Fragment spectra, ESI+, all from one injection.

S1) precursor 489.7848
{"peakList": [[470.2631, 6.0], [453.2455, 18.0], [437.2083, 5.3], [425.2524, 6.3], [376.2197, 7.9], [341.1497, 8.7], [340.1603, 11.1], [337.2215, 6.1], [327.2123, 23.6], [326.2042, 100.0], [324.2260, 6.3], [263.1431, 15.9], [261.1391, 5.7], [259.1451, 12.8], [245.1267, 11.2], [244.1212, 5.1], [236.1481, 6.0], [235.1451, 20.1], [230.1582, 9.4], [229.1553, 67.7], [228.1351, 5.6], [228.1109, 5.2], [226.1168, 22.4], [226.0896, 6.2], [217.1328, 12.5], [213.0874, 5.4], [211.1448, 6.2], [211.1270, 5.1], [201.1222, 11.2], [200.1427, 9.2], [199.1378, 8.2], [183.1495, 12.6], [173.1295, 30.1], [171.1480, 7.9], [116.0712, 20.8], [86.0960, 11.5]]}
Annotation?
Small ions: 116.0712 C5H10NO2+, 86.0960 C5H12N+. Elutes at 3.3 min.

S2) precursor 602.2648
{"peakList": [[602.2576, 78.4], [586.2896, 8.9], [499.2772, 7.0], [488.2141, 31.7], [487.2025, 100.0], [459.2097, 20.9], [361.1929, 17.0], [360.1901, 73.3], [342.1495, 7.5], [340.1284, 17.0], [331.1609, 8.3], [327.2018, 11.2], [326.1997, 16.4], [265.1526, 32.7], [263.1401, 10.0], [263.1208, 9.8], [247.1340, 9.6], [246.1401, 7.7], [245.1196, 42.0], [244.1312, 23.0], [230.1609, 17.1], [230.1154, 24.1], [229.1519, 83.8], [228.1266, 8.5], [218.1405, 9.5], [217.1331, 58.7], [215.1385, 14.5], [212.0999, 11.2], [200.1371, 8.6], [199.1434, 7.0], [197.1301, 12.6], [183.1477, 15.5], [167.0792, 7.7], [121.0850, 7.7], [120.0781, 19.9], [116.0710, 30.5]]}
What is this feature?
C29H40N5O7S+; most likely C29H39N5O7S as [M+H]+. No structure assigned. (p = 0.86). Elutes at 3.4 min.
Annotated peaks: m/z 116.0710 C5H10NO2+; m/z 121.0850 C5H13O3+; m/z 199.1434 C10H19N2O2+; m/z 200.1371 C9H18N3O2+; m/z 215.1385 C10H19N2O3+; m/z 217.1331 C13H17N2O+; m/z 229.1519 C11H21N2O3+; m/z 230.1609 C9H20N5O2+; m/z 602.2576 C29H40N5O7S+ precursor
Chance of each structure for C29H39N5O7S [M+H]+: CSCCC(NC(=O)C1CCC(=O)N1)C(=O)N1CCCC1C(=O)NC(Cc1ccccc1)C(=O)N1CCCC1C(=O)O (in silico), p=0.15; none of these, p=0.85

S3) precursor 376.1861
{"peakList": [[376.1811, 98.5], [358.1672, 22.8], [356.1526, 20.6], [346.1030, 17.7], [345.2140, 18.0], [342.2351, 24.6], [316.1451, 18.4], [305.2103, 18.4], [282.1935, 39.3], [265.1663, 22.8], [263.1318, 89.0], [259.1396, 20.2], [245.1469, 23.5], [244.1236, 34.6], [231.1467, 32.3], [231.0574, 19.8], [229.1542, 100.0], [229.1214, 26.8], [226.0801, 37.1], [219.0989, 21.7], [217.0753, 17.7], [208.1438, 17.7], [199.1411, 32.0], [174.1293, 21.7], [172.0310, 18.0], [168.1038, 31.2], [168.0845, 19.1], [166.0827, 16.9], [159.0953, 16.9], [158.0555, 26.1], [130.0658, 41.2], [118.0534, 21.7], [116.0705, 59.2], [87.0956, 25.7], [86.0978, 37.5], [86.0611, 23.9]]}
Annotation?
Small ions: 116.0705 C5H10NO2+, 86.0978 C5H12N+, 86.0611 C4H8NO+. Commonly read as 86.0978 (leucine or isoleucine immonium), though other structures fit. Elutes at 3.6 min.

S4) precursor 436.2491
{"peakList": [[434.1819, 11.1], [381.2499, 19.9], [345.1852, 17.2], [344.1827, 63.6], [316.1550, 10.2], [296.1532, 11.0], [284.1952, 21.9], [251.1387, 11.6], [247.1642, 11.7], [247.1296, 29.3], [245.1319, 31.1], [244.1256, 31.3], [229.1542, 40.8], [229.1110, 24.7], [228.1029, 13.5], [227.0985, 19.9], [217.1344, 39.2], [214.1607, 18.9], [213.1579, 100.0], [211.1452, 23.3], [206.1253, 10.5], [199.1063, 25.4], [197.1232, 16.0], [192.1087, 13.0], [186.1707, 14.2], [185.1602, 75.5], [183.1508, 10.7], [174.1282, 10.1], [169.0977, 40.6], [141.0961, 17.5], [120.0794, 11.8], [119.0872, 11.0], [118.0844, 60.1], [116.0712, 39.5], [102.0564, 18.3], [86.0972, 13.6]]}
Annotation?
Small ions: 118.0844 C5H12NO2+, 116.0712 C5H10NO2+, 102.0564 C4H8NO2+, 86.0972 C5H12N+. Elutes at 3.4 min.

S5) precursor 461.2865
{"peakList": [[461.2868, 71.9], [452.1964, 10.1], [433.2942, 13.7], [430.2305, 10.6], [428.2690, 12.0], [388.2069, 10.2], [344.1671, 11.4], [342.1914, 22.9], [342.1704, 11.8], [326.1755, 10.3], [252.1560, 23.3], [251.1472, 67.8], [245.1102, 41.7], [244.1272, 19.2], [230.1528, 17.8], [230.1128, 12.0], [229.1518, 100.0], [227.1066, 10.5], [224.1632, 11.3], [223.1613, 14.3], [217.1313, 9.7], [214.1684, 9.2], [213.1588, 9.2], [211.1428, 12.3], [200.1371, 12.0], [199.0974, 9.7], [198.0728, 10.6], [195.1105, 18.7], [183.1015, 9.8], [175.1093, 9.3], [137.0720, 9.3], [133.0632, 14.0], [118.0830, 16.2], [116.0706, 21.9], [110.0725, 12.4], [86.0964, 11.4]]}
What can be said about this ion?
Neutral losses: CO to 433.2942. Small ions: 116.0706 C5H10NO2+, 86.0964 C5H12N+. Elutes at 3.2 min.

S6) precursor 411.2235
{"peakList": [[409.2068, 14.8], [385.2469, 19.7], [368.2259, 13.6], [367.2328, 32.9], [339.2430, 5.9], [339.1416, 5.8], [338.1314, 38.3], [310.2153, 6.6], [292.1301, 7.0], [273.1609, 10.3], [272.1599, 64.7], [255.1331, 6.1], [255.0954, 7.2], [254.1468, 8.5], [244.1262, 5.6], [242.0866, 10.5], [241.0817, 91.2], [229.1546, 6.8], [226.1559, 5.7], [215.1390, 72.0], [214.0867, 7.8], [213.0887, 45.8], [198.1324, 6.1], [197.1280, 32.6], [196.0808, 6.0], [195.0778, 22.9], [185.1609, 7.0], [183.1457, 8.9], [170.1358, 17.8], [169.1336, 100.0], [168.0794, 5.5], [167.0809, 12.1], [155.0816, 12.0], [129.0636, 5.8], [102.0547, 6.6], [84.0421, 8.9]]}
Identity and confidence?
Neutral losses: CO2 to 367.2328. Small ions: 102.0547 C4H8NO2+. Elutes at 3.2 min.

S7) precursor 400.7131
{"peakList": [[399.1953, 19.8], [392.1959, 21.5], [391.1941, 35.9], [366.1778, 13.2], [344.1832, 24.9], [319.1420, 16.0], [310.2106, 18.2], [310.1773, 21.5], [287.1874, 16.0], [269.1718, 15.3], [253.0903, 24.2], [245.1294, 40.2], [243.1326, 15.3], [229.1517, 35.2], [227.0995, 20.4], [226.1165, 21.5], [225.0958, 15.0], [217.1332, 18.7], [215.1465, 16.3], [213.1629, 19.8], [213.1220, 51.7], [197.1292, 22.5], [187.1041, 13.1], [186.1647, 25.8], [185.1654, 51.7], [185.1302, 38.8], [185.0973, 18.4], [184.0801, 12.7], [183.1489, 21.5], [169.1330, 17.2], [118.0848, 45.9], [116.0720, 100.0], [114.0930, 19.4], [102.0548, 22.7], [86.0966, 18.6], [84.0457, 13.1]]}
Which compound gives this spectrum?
Small ions: 118.0848 C5H12NO2+, 116.0720 C5H10NO2+, 114.0930 C6H12NO+, 102.0548 C4H8NO2+, 86.0966 C5H12N+, 84.0457 C4H6NO+. Commonly read as 86.0966 (leucine or isoleucine immonium), though other structures fit. Elutes at 3.4 min.

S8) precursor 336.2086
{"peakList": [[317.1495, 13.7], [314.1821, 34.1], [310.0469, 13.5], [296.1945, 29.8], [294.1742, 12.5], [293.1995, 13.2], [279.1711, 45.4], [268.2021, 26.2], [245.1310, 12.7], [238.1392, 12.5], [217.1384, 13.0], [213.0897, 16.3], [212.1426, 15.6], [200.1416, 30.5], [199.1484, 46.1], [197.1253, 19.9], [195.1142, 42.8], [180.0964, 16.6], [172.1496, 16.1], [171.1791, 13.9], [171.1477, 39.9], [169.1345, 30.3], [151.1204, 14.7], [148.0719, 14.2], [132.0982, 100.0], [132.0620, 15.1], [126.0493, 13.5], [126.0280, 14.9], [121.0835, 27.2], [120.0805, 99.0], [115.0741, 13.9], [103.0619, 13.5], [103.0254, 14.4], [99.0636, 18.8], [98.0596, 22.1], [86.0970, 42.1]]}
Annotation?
Small ions: 86.0970 C5H12N+. Commonly read as 86.0970 (leucine or isoleucine immonium), though other structures fit. Elutes at 3.6 min.

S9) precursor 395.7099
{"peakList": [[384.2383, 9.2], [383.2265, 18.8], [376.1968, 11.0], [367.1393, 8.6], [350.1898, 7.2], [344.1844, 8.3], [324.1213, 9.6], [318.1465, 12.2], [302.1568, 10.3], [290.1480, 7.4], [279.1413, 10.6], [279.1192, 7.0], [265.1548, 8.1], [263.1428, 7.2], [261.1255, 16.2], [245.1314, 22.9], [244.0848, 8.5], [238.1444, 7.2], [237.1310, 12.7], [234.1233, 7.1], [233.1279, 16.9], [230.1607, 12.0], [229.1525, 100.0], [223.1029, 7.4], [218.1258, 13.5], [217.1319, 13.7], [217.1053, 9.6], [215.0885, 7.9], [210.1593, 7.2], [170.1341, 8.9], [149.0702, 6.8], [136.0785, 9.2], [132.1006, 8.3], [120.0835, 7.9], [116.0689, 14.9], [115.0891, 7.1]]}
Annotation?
Small ions: 116.0689 C5H10NO2+. Elutes at 3.4 min.

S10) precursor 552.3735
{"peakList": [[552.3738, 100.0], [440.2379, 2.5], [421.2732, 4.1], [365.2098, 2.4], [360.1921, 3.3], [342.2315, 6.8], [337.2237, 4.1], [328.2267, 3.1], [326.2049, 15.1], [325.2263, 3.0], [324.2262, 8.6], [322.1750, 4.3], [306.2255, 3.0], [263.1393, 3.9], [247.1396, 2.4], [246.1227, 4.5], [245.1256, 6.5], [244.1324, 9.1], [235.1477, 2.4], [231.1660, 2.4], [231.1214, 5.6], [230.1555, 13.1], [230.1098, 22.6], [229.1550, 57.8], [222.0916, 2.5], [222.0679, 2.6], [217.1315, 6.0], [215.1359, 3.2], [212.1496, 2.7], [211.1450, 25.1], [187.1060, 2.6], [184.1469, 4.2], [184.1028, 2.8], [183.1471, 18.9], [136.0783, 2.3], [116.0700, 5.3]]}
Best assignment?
Tentative composition C28H50N5O6+. (p = 0.58). Elutes at 3.5 min.
Annotated peaks: m/z 116.0700 C5H10NO2+; m/z 211.1450 C11H19N2O2+; m/z 222.0916 C15H12NO+; m/z 229.1550 C11H21N2O3+; m/z 235.1477 C18H19+; m/z 244.1324 C15H18NO2+; m/z 246.1227 C13H16N3O2+; m/z 247.1396 C9H19N4O4+; m/z 263.1393 C14H19N2O3+; m/z 325.2263 C16H29N4O3+; m/z 328.2267 C21H30NO2+; m/z 337.2237 C17H29N4O3+; m/z 342.2315 C12H32N5O6+; m/z 365.2098 C19H29N2O5+; m/z 552.3738 C28H50N5O6+ precursor
Chance of each structure for C28H49N5O6 [M+H]+: CCC(C)C(N)C(=O)N1CCCC1C(=O)NC(C(=O)N1CCCC1C(=O)NC(C(=O)O)C(C)CC)C(C)CC (in silico), p=0.15; none of these, p=0.85

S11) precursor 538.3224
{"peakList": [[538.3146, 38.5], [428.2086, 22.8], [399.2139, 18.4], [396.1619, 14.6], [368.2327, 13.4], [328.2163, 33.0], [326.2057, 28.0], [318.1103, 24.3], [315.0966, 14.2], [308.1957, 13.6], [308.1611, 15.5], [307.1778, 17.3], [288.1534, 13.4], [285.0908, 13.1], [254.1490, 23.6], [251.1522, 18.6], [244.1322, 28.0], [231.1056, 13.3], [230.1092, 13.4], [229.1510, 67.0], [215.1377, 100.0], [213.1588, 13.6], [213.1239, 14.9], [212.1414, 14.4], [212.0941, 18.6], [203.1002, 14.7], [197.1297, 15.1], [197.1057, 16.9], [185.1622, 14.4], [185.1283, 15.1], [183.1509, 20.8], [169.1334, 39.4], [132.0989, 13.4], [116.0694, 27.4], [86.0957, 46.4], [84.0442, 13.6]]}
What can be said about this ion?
Small ions: 116.0694 C5H10NO2+, 86.0957 C5H12N+. Commonly read as 86.0957 (leucine or isoleucine immonium), though other structures fit. Elutes at 3.4 min.

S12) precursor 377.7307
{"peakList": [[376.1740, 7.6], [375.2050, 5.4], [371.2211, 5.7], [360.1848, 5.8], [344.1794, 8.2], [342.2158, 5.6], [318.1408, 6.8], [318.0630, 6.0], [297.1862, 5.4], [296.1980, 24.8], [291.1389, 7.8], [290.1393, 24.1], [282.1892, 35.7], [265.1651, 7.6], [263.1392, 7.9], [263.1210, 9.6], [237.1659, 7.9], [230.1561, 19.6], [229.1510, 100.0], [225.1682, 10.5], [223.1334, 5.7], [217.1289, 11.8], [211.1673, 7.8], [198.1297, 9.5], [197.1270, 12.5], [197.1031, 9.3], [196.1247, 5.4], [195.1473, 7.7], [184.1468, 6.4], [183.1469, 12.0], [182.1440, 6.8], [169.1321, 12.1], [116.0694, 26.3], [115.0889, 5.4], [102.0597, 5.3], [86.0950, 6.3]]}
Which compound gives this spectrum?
Small ions: 116.0694 C5H10NO2+, 86.0950 C5H12N+. Elutes at 3.4 min.

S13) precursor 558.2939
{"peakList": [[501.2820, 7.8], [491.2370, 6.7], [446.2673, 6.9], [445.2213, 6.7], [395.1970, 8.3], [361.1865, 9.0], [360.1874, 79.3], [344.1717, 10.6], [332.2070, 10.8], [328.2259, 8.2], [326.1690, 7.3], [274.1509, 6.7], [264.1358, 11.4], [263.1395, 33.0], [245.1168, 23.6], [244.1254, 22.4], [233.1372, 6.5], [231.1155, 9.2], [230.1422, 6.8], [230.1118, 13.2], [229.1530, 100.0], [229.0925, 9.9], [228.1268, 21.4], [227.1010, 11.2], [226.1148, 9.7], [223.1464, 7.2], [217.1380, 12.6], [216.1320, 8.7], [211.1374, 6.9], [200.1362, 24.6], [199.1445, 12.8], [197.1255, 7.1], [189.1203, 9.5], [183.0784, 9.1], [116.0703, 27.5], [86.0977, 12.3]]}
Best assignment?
Tentative composition C28H40N5O7+. A better scan would help confirm this. (p = 0.71). Elutes at 3.6 min.
Annotated peaks: m/z 86.0977 C5H12N+; m/z 116.0703 C5H10NO2+; m/z 197.1255 C5H17N4O4+; m/z 199.1445 C10H19N2O2+; m/z 211.1374 C6H19N4O4+; m/z 216.1320 C9H18N3O3+; m/z 226.1148 C5H16N5O5+; m/z 229.0925 C8H13N4O4+; m/z 229.1530 C11H21N2O3+; m/z 230.1422 C12H16N5+; m/z 231.1155 C18H15+; m/z 244.1254 C5H18N5O6+; m/z 245.1168 C15H17O3+; m/z 274.1509 C10H20N5O4+; m/z 395.1970 C23H27N2O4+

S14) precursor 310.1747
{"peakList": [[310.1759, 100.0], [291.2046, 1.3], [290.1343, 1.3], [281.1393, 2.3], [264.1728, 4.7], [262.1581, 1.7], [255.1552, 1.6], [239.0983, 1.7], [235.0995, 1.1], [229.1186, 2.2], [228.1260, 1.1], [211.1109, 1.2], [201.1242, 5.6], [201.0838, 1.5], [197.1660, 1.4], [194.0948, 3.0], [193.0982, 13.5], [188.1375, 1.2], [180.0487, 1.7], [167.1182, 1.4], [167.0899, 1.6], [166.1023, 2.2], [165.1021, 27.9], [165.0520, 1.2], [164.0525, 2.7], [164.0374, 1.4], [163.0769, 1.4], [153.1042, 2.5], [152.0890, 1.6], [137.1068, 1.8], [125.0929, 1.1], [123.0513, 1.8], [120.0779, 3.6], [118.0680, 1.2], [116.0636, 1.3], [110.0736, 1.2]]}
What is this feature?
C15H24N3O4+; most likely C15H23N3O4 as [M+H]+. No structure assigned. A better scan would help confirm this. (p = 0.80). Elutes at 3.4 min.
Annotated peaks: m/z 137.1068 C8H13N2+; m/z 163.0769 C10H11O2+; m/z 165.1021 C9H13N2O+; m/z 167.1182 C9H15N2O+; m/z 188.1375 C8H18N3O2+; m/z 193.0982 C10H13N2O2+; m/z 194.0948 C14H12N+; m/z 197.1660 C11H21N2O+; m/z 201.1242 C9H17N2O3+; m/z 229.1186 C10H17N2O4+; m/z 264.1728 C14H22N3O2+; m/z 310.1759 C15H24N3O4+ precursor

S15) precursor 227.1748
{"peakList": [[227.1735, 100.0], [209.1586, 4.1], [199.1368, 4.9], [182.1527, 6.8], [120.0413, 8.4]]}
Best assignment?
Tentative composition C12H23N2O2+. A better scan would help confirm this. Elutes at 3.4 min.

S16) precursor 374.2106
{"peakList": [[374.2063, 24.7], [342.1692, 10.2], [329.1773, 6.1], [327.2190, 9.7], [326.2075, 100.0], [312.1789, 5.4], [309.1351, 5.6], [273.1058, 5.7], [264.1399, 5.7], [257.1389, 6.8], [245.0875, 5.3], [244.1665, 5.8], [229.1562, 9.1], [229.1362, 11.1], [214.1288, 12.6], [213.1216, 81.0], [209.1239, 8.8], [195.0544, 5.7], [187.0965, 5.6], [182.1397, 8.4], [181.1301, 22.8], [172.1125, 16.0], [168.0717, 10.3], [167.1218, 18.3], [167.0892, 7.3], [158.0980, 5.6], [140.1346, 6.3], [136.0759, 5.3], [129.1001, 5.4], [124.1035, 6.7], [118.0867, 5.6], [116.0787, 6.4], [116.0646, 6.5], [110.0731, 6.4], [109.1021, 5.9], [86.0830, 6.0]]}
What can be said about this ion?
Neutral losses: CH4S to 326.2075. Small ions: 118.0867 C5H12NO2+, 109.1021 C8H13+. Elutes at 3.4 min.

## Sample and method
Organism or sample type: Staphylococcus epidermidis
MS platform: maXis
Medium: Tryptic Soy Broth
Material: bacterial culture supernatant extract
Setting: healthy human skin isolate
Extract: methanol
Project: Staphylococcus healthy skin isolates
